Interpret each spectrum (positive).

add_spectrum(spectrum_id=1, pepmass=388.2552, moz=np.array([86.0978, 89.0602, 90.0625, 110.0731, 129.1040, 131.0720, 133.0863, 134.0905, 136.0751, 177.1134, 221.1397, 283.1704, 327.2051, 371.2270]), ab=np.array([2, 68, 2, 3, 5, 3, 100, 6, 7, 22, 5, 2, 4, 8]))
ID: Likely Octaethylene glycol, OCCOCCOCCOCCOCCOCCOCCOCCO (C16H34O9, [M+NH4]+). Class: Organooxygen compounds. (p = 0.87). RT 2.8 min.
Peak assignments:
89.0602 C4H9O2+ (*CCOCCO)
133.0863 C6H13O3+ (*CCOCCOCCO)
177.1134 C8H17O4+ (*CCOCCOCCOCCO)
327.2051 C14H31O8+ (*OCCOCCOCCOCCOCCOCCOCCO)
Candidates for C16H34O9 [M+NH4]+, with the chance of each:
Octaethylene glycol, OCCOCCOCCOCCOCCOCCOCCOCCO 87%
none of these 13%

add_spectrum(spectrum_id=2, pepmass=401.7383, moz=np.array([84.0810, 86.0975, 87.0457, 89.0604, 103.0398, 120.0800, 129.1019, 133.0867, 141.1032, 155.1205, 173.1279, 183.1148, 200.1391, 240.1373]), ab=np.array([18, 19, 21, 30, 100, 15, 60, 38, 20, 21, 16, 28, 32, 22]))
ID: Fragments with one fitting formula: 141.1032 C7H13N2O+, 103.0398 C4H7O3+, 89.0604 C4H9O2+, 86.0975 C5H12N+, 84.0810 C5H10N+. RT 2.8 min.

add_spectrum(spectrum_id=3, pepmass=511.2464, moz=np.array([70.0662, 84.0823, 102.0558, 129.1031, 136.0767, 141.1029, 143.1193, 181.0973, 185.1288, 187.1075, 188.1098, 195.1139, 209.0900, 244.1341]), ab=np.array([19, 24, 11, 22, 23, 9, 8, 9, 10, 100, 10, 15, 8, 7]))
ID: Fragments with one fitting formula: 143.1193 C7H15N2O+, 136.0767 C8H10NO+, 129.1031 C6H13N2O+, 102.0558 C4H8NO2+, 70.0662 C4H8N+. RT 2.8 min.

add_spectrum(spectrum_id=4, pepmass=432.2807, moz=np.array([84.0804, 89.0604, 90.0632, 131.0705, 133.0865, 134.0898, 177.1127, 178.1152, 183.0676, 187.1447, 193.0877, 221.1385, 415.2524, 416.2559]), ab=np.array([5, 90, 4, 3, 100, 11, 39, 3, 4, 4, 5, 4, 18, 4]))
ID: Likely Nonaethylene glycol, OCCOCCOCCOCCOCCOCCOCCOCCOCCO (C18H38O10, [M+NH4]+). Class: Organooxygen compounds. (p = 0.86). RT 2.9 min.
Peak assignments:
89.0604 C4H9O2+ (*CCOCCO)
133.0865 C6H13O3+ (*CCOCCOCCO)
177.1127 C8H17O4+ (*CCOCCOCCOCCO)
193.0877 C11H13O3+
221.1385 C10H21O5+ (*CCOCCOCCOCCOCCO)
Candidates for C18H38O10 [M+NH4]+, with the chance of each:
Nonaethylene glycol, OCCOCCOCCOCCOCCOCCOCCOCCOCCO 86%
none of these 14%

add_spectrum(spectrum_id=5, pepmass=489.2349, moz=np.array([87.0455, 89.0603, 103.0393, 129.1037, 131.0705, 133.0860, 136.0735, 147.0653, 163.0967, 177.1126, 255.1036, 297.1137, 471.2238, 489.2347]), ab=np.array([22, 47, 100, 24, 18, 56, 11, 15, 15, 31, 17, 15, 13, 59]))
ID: Fragments with one fitting formula: 129.1037 C6H13N2O+, 103.0393 C4H7O3+, 89.0603 C4H9O2+, 87.0455 C4H7O2+. Ranked ion formulas (unconfirmed): C24H33N4O7+ (score 0.20, explains 94%). RT 3.1 min.

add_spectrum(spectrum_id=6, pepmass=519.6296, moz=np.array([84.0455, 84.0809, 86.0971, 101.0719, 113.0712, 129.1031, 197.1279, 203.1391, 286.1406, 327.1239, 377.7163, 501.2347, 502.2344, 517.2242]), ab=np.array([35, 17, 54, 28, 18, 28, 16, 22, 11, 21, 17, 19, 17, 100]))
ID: Fragments with one fitting formula: 113.0712 C5H9N2O+, 101.0719 C4H9N2O+, 86.0971 C5H12N+, 84.0809 C5H10N+, 84.0455 C4H6NO+. RT 3.1 min.

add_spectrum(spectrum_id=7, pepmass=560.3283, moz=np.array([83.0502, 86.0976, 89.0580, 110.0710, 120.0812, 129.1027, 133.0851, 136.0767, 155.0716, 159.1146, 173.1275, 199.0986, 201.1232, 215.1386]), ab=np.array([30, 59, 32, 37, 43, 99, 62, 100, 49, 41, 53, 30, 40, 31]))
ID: Composition C24H50NO13+; not identified further. This scan alone may not settle the call. RT 3.2 min.

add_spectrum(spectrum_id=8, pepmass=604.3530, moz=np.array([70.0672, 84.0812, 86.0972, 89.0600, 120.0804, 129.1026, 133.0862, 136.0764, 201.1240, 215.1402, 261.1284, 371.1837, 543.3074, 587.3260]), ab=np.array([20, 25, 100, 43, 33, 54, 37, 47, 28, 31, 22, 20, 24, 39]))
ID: Composition C26H54NO14+; not identified further. This scan alone may not settle the call. RT 3.3 min.

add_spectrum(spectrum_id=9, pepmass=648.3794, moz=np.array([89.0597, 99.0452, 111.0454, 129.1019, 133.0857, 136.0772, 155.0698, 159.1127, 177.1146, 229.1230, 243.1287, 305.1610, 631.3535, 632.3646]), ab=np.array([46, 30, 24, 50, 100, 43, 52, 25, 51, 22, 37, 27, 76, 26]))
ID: Best ion formula, uncertain: C28H58NO15+. This scan alone may not settle the call. RT 3.3 min.

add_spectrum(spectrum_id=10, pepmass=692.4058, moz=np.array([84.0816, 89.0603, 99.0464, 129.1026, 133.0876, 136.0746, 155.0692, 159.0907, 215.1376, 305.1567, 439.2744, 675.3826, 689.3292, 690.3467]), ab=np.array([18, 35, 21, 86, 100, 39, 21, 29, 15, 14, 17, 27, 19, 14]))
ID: Best ion formula, uncertain: C30H62NO16+. This scan alone may not settle the call. (p = 0.90). RT 3.4 min.
Peak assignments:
89.0603 C4H9O2+
133.0876 C6H13O3+
305.1567 C21H21O2+
675.3826 C30H59O16+ (loss of NH3)

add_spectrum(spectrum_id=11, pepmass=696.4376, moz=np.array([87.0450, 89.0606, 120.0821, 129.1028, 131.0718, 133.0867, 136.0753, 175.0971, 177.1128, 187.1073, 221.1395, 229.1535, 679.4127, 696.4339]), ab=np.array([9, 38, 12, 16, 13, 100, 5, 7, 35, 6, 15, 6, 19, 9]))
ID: Likely HO-PEG15-OH, OCCOCCOCCOCCOCCOCCOCCOCCOCCOCCOCCOCCOCCOCCOCCO (C30H62O16, [M+NH4]+). Class: Organooxygen compounds. (p = 0.72). RT 3.5 min.
Peak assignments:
87.0450 C4H7O2+
89.0606 C4H9O2+ (*CCOCCO)
131.0718 C6H11O3+
133.0867 C6H13O3+ (*CCOCCOCCO)
175.0971 C8H15O4+
177.1128 C8H17O4+ (*CCOCCOCCOCCO)
221.1395 C10H21O5+ (*CCOCCOCCOCCOCCO)
679.4127 C30H63O16+ (loss of NH3)
696.4339 C30H66NO16+ precursor
Candidates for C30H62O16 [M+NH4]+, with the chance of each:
HO-PEG15-OH, OCCOCCOCCOCCOCCOCCOCCOCCOCCOCCOCCOCCOCCOCCOCCO 72%
none of these 28%

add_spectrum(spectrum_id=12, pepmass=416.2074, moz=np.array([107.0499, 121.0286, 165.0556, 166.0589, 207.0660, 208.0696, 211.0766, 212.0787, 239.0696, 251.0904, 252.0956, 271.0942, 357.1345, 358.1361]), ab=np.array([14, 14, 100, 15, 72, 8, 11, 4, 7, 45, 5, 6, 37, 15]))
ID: Best ion formula, uncertain: C23H30NO6+. (p = 0.55). RT 3.5 min.
Peak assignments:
107.0499 C7H7O+
121.0286 C7H5O2+
165.0556 C9H9O3+
207.0660 C11H11O4+
211.0766 C14H11O2+
357.1345 C20H21O6+ (loss of C3H9N)

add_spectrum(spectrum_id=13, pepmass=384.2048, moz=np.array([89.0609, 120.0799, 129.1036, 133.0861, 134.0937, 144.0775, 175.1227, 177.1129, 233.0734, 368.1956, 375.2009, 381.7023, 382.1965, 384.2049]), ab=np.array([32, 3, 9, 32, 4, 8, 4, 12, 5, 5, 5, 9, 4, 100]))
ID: Fragments with one fitting formula: 129.1036 C6H13N2O+, 89.0609 C4H9O2+. RT 3.6 min.

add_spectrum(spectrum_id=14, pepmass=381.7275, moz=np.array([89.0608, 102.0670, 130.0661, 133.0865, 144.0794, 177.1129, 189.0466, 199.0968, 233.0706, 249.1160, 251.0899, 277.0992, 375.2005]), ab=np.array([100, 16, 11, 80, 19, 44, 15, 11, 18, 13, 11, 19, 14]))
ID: Fragments with one fitting formula: 130.0661 C9H8N+, 89.0608 C4H9O2+. RT 3.6 min.

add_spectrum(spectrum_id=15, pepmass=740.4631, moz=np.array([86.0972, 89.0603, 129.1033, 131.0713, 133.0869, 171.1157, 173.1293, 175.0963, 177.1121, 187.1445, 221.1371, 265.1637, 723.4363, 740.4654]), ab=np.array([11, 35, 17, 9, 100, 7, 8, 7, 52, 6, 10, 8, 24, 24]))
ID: Tentatively HO-PEG16-OH, OCCOCCOCCOCCOCCOCCOCCOCCOCCOCCOCCOCCOCCOCCOCCOCCO (C32H66O17, [M+NH4]+). Class: Organooxygen compounds. (p = 0.66). RT 3.6 min.
Peak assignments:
89.0603 C4H9O2+
131.0713 C6H11O3+
133.0869 C6H13O3+
177.1121 C8H17O4+
740.4654 C32H70NO17+ precursor
Candidates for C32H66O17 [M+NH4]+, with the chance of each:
HO-PEG16-OH, OCCOCCOCCOCCOCCOCCOCCOCCOCCOCCOCCOCCOCCOCCOCCOCCO 66%
none of these 34%

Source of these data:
Sample origin: Homo sapiens
Mass spectrometer: maXis
Preparation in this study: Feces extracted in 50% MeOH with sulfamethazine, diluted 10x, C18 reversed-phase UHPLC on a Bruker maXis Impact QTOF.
Clinical group: HIV infection with opioid and methamphetamine addiction
Extract: 50% methanol
Method: C18 RP-UHPLC, Bruker maXis Impact
Treatment: with buffer
Material: feces
Title: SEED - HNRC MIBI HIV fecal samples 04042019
